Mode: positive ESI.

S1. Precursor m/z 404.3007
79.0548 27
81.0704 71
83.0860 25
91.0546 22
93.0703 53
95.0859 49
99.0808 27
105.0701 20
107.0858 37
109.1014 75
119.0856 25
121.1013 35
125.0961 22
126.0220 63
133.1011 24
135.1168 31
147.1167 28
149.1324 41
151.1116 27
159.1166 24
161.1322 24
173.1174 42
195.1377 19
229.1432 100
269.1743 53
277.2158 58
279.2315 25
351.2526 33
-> Likely formula C21H38O6 ([M+NH4]+, ion C21H42NO6+). A better scan would help confirm this. Confidence 0.89. tR 4.7 min.
Peak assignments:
  351.2526 C21H35O4+
  279.2315 C18H31O2+
  277.2158 C18H29O2+
  229.1432 C12H21O4+
  195.1377 C12H19O2+
  173.1174 C9H17O3+
  161.1322 C12H17+
  159.1166 C12H15+
  151.1116 C10H15O+
  149.1324 C11H17+
  147.1167 C11H15+
  135.1168 C10H15+
  133.1011 C10H13+
  125.0961 C8H13O+
  119.0856 C9H11+
  109.1014 C8H13+
  107.0858 C8H11+
  105.0701 C8H9+
  99.0808 C6H11O+
  95.0859 C7H11+
  93.0703 C7H9+
  91.0546 C7H7+
  83.0860 C6H11+
  81.0704 C6H9+
  79.0548 C6H7+

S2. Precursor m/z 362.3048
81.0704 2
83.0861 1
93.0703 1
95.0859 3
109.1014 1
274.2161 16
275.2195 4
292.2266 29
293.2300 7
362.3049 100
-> Best ion formula, uncertain: C23H40NO2+. Confidence 0.87. tR 4.7 min.
Peak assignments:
  362.3049 precursor
  292.2266 C18H30NO2+
  274.2161 C18H28NO+
  109.1014 C8H13+
  95.0859 C7H11+
  93.0703 C7H9+
  83.0861 C6H11+
  81.0704 C6H9+

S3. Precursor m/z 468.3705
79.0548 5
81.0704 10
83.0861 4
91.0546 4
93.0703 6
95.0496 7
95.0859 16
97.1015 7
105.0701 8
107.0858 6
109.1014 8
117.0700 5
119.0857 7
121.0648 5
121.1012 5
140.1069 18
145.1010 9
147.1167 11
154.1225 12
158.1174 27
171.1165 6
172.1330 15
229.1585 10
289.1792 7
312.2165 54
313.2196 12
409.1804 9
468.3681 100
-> Small ions: 171.1165 C13H15+, 147.1167 C11H15+, 145.1010 C11H13+, 121.0648 C8H9O+, 119.0857 C9H11+, 117.0700 C9H9+, 109.1014 C8H13+, 107.0858 C8H11+, 105.0701 C8H9+, 97.1015 C7H13+, 95.0859 C7H11+, 95.0496 C6H7O+, 93.0703 C7H9+, 91.0546 C7H7+, 83.0861 C6H11+, 81.0704 C6H9+, 79.0548 C6H7+. tR 4.7 min.

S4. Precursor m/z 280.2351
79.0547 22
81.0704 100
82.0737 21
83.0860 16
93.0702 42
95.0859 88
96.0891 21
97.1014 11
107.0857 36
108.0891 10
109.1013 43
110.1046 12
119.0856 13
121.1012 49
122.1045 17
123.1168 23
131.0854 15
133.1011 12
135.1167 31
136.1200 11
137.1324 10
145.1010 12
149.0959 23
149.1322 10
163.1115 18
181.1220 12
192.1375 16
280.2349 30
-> The ion is C18H31O2+. What was isolated is the M+1 isotope of that ion. Confidence 0.98. tR 4.7 min.

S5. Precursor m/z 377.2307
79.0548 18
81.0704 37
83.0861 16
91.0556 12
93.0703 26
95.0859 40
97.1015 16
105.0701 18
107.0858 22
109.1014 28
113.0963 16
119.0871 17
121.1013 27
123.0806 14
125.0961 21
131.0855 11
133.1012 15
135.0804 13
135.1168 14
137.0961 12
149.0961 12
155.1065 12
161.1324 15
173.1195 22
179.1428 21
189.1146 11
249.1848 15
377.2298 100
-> Small ions: 161.1324 C12H17+, 137.0961 C9H13O+, 135.1168 C10H15+, 133.1012 C10H13+, 131.0855 C10H11+, 125.0961 C8H13O+, 123.0806 C8H11O+, 113.0963 C7H13O+, 109.1014 C8H13+, 107.0858 C8H11+, 105.0701 C8H9+, 97.1015 C7H13+, 95.0859 C7H11+, 93.0703 C7H9+, 83.0861 C6H11+, 81.0704 C6H9+, 79.0548 C6H7+. Ranked ion formulas (unconfirmed): C22H33O5+ (score 0.26, explains 90%). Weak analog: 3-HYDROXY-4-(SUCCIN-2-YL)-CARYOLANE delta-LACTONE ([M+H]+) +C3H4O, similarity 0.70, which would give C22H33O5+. tR 4.7 min.

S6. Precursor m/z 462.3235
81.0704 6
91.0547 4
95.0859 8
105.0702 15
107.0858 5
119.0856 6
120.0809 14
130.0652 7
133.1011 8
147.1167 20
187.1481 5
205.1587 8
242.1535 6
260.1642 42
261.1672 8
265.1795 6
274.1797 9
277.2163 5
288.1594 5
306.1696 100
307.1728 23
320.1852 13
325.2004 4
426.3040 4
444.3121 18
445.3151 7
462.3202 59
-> Best ion formula, uncertain: C27H44NO5+. A better scan would help confirm this. Confidence 0.69. tR 4.7 min.
Peak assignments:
  462.3202 precursor
  444.3121 C27H42NO4+
  325.2004 C18H29O5+
  320.1852 C18H26NO4+
  306.1696 C17H24NO4+
  288.1594 C17H22NO3+
  277.2163 C18H29O2+
  274.1797 C17H24NO2+
  265.1795 C16H25O3+
  260.1642 C16H22NO2+
  242.1535 C16H20NO+
  205.1587 C14H21O+
  187.1481 C14H19+
  147.1167 C11H15+
  133.1011 C10H13+
  130.0652 C9H8N+
  120.0809 C8H10N+
  119.0856 C9H11+
  107.0858 C8H11+
  105.0702 C8H9+
  95.0859 C7H11+
  91.0547 C7H7+
  81.0704 C6H9+

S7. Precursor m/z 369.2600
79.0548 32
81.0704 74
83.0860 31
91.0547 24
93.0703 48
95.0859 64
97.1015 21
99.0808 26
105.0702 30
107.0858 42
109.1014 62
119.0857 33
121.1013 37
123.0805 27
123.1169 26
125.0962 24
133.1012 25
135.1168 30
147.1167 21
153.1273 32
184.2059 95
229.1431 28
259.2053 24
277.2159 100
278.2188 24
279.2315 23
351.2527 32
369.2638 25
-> Small ions: 147.1167 C11H15+, 135.1168 C10H15+, 133.1012 C10H13+, 125.0962 C8H13O+, 123.1169 C9H15+, 123.0805 C8H11O+, 119.0857 C9H11+, 109.1014 C8H13+, 107.0858 C8H11+, 105.0702 C8H9+, 99.0808 C6H11O+, 97.1015 C7H13+, 95.0859 C7H11+, 93.0703 C7H9+, 91.0547 C7H7+, 83.0860 C6H11+, 81.0704 C6H9+, 79.0548 C6H7+. Commonly read as 91.0547 (benzyl or tropylium), though other structures fit. tR 4.7 min.

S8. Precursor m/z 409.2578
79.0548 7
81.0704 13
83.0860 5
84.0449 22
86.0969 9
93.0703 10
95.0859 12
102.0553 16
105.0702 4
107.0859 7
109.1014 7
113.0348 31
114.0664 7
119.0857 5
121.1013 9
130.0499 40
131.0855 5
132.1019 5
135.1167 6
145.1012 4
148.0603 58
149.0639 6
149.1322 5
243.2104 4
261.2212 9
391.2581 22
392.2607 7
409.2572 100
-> Small ions: 149.1322 C11H17+, 145.1012 C11H13+, 135.1167 C10H15+, 131.0855 C10H11+, 130.0499 C5H8NO3+, 119.0857 C9H11+, 114.0664 C4H8N3O+, 113.0348 C4H5N2O2+, 109.1014 C8H13+, 107.0859 C8H11+, 105.0702 C8H9+, 102.0553 C4H8NO2+, 95.0859 C7H11+, 93.0703 C7H9+, 86.0969 C5H12N+, 84.0449 C4H6NO+, 83.0860 C6H11+, 81.0704 C6H9+, 79.0548 C6H7+. Commonly read as 86.0969 (leucine or isoleucine immonium), 84.0449 (glutamate or glutamine fragment), though other structures fit. tR 4.8 min.

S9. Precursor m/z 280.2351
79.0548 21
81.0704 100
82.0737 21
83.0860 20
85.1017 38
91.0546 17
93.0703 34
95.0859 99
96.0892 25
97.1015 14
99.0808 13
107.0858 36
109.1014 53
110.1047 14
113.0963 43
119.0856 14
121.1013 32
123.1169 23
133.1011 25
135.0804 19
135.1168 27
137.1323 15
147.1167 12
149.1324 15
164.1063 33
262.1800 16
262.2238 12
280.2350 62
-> The ion is C18H31O2+. What was isolated is the M+1 isotope of that ion. Confidence 0.98. tR 4.8 min.

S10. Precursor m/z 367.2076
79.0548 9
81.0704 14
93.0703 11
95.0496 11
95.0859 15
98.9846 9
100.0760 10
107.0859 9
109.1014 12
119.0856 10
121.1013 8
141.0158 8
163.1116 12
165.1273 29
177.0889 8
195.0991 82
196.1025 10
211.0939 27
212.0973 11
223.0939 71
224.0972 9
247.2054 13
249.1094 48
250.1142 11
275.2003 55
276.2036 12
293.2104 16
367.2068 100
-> Small ions: 119.0856 C9H11+, 109.1014 C8H13+, 107.0859 C8H11+, 100.0760 C5H10NO+, 95.0859 C7H11+, 95.0496 C6H7O+, 93.0703 C7H9+, 81.0704 C6H9+, 79.0548 C6H7+. tR 4.8 min.

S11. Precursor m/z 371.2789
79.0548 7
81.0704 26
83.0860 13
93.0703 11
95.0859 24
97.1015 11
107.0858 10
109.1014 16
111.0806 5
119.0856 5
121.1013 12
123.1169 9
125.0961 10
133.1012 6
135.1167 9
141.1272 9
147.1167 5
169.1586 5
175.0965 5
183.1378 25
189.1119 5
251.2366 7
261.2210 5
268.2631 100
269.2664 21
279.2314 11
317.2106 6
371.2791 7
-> Best ion formula, uncertain: C21H39O5+. Confidence 0.78. tR 4.8 min.
Peak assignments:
  371.2791 precursor
  279.2314 C18H31O2+
  261.2210 C18H29O+
  251.2366 C17H31O+
  189.1119 C9H17O4+
  183.1378 C11H19O2+
  175.0965 C8H15O4+
  169.1586 C11H21O+
  147.1167 C11H15+
  141.1272 C9H17O+
  135.1167 C10H15+
  133.1012 C10H13+
  125.0961 C8H13O+
  123.1169 C9H15+
  119.0856 C9H11+
  111.0806 C7H11O+
  109.1014 C8H13+
  107.0858 C8H11+
  97.1015 C7H13+
  95.0859 C7H11+
  93.0703 C7H9+
  83.0860 C6H11+
  81.0704 C6H9+
  79.0548 C6H7+

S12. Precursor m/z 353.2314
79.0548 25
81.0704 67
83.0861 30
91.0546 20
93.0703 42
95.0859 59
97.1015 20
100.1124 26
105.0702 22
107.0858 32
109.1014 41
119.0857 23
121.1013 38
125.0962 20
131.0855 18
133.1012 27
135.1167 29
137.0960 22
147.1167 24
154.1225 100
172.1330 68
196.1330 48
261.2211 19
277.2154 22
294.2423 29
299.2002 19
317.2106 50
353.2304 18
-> Likely formula C20H32O5 ([M+H]+, ion C20H33O5+). Confidence 0.84. tR 4.9 min.
Possible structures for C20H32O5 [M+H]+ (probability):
  O=C(O)CCCCCCCCCCCCCC=CC=C(O)C1=C(O)O1 (5%)
  something else (95%)
Peak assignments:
  353.2304 precursor
  317.2106 C20H29O3+
  299.2002 C20H27O2+
  277.2154 C18H29O2+
  261.2211 C18H29O+
  147.1167 C11H15+
  137.0960 C9H13O+
  135.1167 C10H15+
  133.1012 C10H13+
  131.0855 C10H11+
  125.0962 C8H13O+
  119.0857 C9H11+
  109.1014 C8H13+
  107.0858 C8H11+
  105.0702 C8H9+
  97.1015 C7H13+
  95.0859 C7H11+
  93.0703 C7H9+
  91.0546 C7H7+
  83.0861 C6H11+
  81.0704 C6H9+
  79.0548 C6H7+

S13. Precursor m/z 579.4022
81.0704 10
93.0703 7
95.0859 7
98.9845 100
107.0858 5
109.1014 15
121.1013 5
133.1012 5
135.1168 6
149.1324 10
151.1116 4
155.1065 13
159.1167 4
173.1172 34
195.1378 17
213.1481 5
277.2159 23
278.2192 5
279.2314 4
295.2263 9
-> Small ions: 149.1324 C11H17+, 135.1168 C10H15+, 109.1014 C8H13+, 107.0858 C8H11+, 95.0859 C7H11+, 93.0703 C7H9+, 81.0704 C6H9+. Ranked ion formulas (unconfirmed): C30H60O8P+ (score 0.42, explains 97%). tR 4.9 min.

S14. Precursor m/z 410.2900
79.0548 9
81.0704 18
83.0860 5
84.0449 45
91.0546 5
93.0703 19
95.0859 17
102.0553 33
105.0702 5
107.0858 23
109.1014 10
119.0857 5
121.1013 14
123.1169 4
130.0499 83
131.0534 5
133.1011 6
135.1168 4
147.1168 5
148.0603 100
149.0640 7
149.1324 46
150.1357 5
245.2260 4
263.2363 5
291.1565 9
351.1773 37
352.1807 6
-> Likely formula C23H39NO5 ([M+H]+, ion C23H40NO5+). Class: Carboxylic acids and derivatives. Confidence 0.94. tR 4.9 min.
Peak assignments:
  263.2363 C18H31O+
  245.2260 C18H29+
  149.1324 C11H17+
  148.0603 C5H10NO4+
  147.1168 C11H15+
  135.1168 C10H15+
  133.1011 C10H13+
  130.0499 C5H8NO3+
  123.1169 C9H15+
  119.0857 C9H11+
  109.1014 C8H13+
  107.0858 C8H11+
  105.0702 C8H9+
  102.0553 C4H8NO2+
  95.0859 C7H11+
  93.0703 C7H9+
  91.0546 C7H7+
  84.0449 C4H6NO+
  83.0860 C6H11+
  81.0704 C6H9+
  79.0548 C6H7+

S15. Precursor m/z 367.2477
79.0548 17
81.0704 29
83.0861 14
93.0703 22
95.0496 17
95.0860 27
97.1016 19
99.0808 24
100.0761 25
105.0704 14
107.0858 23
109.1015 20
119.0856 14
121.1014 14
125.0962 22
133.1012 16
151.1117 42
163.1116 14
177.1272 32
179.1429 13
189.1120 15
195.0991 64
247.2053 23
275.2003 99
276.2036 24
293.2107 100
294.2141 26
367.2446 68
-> Small ions: 133.1012 C10H13+, 125.0962 C8H13O+, 119.0856 C9H11+, 109.1015 C8H13+, 107.0858 C8H11+, 105.0704 C8H9+, 100.0761 C5H10NO+, 99.0808 C6H11O+, 97.1016 C7H13+, 95.0860 C7H11+, 95.0496 C6H7O+, 93.0703 C7H9+, 83.0861 C6H11+, 81.0704 C6H9+, 79.0548 C6H7+. tR 4.9 min.

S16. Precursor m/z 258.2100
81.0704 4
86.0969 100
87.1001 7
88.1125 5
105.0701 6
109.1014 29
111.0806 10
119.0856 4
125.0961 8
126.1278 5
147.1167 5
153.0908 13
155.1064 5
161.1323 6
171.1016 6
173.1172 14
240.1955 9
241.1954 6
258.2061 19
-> No confident match or formula. tR 4.9 min.

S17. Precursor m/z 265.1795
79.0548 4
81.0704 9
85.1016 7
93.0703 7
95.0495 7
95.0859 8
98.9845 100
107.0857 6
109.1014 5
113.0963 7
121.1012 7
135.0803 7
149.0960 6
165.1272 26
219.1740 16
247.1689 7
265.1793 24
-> The ion is C16H25O3+. Some main peaks are unassigned, so the spectrum may be mixed. tR 4.9 min.

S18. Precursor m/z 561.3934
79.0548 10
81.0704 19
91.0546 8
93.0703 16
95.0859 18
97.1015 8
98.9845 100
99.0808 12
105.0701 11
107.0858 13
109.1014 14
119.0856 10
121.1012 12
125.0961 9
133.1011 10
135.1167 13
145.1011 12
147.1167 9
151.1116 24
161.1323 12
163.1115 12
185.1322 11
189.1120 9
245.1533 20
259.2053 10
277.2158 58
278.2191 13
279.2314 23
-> Small ions: 161.1323 C12H17+, 147.1167 C11H15+, 145.1011 C11H13+, 135.1167 C10H15+, 133.1011 C10H13+, 125.0961 C8H13O+, 119.0856 C9H11+, 109.1014 C8H13+, 107.0858 C8H11+, 105.0701 C8H9+, 99.0808 C6H11O+, 97.1015 C7H13+, 95.0859 C7H11+, 93.0703 C7H9+, 91.0546 C7H7+, 81.0704 C6H9+, 79.0548 C6H7+. tR 4.9 min.

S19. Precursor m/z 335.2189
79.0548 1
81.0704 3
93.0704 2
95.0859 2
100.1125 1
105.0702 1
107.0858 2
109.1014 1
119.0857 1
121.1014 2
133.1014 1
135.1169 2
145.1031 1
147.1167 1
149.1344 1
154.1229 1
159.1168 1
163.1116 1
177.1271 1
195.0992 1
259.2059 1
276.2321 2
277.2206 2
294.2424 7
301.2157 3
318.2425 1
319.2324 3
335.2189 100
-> Best ion formula, uncertain: C18H32NaO4+. Confidence 0.69. tR 4.9 min.
Peak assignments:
  335.2189 precursor
  259.2059 C18H27O+
  195.0992 C9H16NaO3+
  177.1271 C12H17O+
  163.1116 C11H15O+
  159.1168 C12H15+
  147.1167 C11H15+
  135.1169 C10H15+
  133.1014 C10H13+
  119.0857 C9H11+
  109.1014 C8H13+
  107.0858 C8H11+
  105.0702 C8H9+
  95.0859 C7H11+
  93.0704 C7H9+
  81.0704 C6H9+
  79.0548 C6H7+

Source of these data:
Organism or sample type: Homo sapiens
MS platform: Q Exactive
Study design: Skin swabs from the left hip of two human corpses were collected at multiple time points during a forensic decomposition study. The design follows days since placement and the transition before and after body rupture.
Preparation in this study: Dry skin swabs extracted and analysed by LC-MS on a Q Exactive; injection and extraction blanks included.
Material: skin swab, left hip (dry swab)
Clinical group: post rupture
Time: 18 days since placement
Data set: Swabs from Forensics Body Decomposition Project
Keywords: Corpse, Swab, Decomposition
Accession: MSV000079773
